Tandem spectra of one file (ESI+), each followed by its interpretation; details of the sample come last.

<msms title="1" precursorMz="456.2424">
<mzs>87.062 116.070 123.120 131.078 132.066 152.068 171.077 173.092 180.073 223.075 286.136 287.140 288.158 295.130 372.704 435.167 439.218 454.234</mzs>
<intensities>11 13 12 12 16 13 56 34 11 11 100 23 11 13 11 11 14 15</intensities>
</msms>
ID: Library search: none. No formula scored well. Low-mass fragments fit 132.066 C5H10NO3+, 116.070 C5H10NO2+. tR 1.9 min.

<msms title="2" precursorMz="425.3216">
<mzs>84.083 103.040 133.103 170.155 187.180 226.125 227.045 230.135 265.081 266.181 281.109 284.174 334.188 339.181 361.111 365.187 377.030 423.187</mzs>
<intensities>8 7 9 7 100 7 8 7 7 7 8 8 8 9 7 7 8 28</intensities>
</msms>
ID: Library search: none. No formula scored well. Low-mass fragments fit 170.155 C10H20NO+. tR 1.8 min.

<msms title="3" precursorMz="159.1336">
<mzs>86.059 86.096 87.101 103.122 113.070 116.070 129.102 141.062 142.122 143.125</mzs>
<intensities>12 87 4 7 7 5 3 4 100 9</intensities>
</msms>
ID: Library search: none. No formula scored well. Low-mass fragments fit 103.122 C5H15N2+, 86.059 C4H8NO+. tR 0.5 min.

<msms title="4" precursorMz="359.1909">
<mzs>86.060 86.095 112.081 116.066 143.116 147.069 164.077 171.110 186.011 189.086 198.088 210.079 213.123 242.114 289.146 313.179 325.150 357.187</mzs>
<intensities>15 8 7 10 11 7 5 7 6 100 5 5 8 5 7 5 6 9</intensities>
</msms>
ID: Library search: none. No formula scored well. Low-mass fragments fit 86.095 C5H12N+, 86.060 C4H8NO+. tR 0.7 min.

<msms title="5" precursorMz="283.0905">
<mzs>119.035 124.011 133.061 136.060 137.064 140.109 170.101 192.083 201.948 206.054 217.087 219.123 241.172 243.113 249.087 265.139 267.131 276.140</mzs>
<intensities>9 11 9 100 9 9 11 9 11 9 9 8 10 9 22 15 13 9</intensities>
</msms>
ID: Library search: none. Tentative formulas, best first: C12H15N2O6+ (score 0.08, explains 38%). tR 1.3 min.

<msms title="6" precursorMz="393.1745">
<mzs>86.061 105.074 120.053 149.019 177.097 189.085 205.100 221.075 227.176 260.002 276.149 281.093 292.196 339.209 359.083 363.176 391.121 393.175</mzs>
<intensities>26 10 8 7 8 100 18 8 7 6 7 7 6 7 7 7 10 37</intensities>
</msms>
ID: Likely formula C18H24N4O6 ([M+H]+, ion C18H25N4O6+). A better scan would help confirm this. Estimated probability 0.80. tR 1.1 min.
Chance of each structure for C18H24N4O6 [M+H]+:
NCC(=O)NC(Cc1ccccc1)C(=O)N1CC(O)CC1C(=O)NCC(=O)O (in silico), p=0.12
other, p=0.88
Fragment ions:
149.019 = C3H5N2O5+
177.097 = C5H13N4O3+
189.085 = C7H13N2O4+
205.100 = C16H13+
221.075 = C7H13N2O6+
281.093 = C16H13N2O3+
393.175 = C18H25N4O6+ precursor

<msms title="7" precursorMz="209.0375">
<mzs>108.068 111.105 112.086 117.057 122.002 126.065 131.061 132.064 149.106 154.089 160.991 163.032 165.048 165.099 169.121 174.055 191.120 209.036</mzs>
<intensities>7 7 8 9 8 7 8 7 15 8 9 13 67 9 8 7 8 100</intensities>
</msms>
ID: Likely formula C9H8N2O2S ([M+H]+, ion C9H9N2O2S+). Estimated probability 0.80. tR 2.0 min.
Chance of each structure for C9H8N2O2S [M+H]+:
Cc1cc2nc(N)sc2cc1C(=O)O (in silico), p=0.05
Cc1cc2sc(N)nc2cc1C(=O)O (in silico), p=0.05
other, p=0.90
Fragment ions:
108.068 = C6H8N2+•
117.057 = C8H7N+•
131.061 = C8H7N2+ (loss of CH2O2S)
163.032 = C8H7N2S+ (loss of CH2O2)
165.048 = C8H9N2S+ (loss of CO2)
209.036 = C9H9N2O2S+ precursor

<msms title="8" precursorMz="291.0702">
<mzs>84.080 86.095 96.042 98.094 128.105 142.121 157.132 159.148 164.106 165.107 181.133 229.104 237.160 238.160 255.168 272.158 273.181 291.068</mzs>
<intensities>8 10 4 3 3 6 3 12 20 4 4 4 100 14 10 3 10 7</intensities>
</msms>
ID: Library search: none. No formula scored well. Low-mass fragments fit 86.095 C5H12N+, 84.080 C5H10N+. tR 0.6 min.

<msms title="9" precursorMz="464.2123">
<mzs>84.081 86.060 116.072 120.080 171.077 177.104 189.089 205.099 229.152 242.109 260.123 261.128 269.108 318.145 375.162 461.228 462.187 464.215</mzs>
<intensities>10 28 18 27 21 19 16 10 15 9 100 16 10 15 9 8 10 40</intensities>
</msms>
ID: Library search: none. No formula scored well. Low-mass fragments fit 120.080 C8H10N+, 86.060 C4H8NO+, 84.081 C5H10N+. tR 1.9 min.

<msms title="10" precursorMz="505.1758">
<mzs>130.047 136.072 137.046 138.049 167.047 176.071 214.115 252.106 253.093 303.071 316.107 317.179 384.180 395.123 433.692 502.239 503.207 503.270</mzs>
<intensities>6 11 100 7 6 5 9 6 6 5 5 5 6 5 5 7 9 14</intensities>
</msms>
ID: Ion formula probably C20H25N8O8+. A better scan would help confirm this. Estimated probability 0.61. tR 0.6 min.
Chance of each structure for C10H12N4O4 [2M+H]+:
Deoxyinosine, O=c1[nH]cnc2c1ncn2C1CC(O)C(CO)O1, p=0.21
other, p=0.79
Fragment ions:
136.072 = C3H10N3O3+
137.046 = C5H5N4O+
176.071 = C10H10NO2+
252.106 = C9H18NO7+
303.071 = C13H11N4O5+

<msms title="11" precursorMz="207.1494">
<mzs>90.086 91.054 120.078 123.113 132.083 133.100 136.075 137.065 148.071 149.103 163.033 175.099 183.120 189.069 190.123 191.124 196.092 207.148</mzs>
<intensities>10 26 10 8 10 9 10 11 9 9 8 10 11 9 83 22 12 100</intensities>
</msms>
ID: Likely formula C12H18N2O ([M+H]+, ion C12H19N2O+). Estimated probability 0.80. tR 1.9 min.
Fragment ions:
91.054 = C7H7+
133.100 = C10H13+ (loss of C2H6N2O)
136.075 = C8H10NO+ (loss of C4H9N)
175.099 = C11H13NO+•
190.123 = C12H16NO+ (loss of NH3)
207.148 = C12H19N2O+ precursor

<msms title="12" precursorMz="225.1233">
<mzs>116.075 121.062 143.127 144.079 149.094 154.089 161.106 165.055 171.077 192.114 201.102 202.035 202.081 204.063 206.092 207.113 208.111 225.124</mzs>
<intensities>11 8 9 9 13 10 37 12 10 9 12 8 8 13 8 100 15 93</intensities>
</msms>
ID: Likely formula C11H16N2O3 ([M+H]+, ion C11H17N2O3+). Estimated probability 0.80. tR 1.9 min.
Chance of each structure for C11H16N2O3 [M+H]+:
Nifenalol, CC(C)NCC(O)c1ccc([N+](=O)[O-])cc1, p=0.11
other, p=0.89
Fragment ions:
144.079 = C10H10N+ (loss of CH7NO3)
161.106 = C10H13N2+ (loss of CH2O2 + H2O)
165.055 = C9H9O3+ (loss of C2H8N2)
207.113 = C11H15N2O2+ (loss of H2O)
225.124 = C11H17N2O3+ precursor

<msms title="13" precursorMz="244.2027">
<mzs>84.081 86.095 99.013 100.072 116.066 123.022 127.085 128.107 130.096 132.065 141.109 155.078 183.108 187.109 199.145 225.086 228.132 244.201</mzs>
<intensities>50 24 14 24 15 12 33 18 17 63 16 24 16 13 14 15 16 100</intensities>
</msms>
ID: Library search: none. No formula scored well. Precursor loses C2H7N to 199.145. Low-mass fragments fit 130.096 C5H12N3O+, 84.081 C5H10N+. tR 0.6 min.

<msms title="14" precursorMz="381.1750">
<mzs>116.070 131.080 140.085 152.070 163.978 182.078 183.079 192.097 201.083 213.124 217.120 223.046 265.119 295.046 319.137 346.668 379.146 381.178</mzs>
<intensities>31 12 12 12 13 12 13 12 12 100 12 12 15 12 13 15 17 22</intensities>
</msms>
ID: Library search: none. No formula scored well. Low-mass fragments fit 131.080 C5H11N2O2+, 116.070 C5H10NO2+. tR 1.9 min.

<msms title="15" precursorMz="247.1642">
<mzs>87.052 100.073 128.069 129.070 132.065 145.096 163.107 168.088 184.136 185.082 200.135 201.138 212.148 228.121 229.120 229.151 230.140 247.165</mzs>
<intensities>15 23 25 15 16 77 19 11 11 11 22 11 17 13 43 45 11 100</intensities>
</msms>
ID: Ion formula probably C11H23N2O4+. tR 0.7 min.

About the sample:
Organism or sample type: Homo sapiens
Mass spectrometer: maXis impact HD
Study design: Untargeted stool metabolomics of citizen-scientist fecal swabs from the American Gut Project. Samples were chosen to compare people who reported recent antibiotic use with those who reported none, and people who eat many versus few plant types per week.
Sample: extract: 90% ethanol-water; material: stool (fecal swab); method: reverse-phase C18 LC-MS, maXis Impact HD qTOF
Title: American Gut Phase 1 - Metabolomics
Accession: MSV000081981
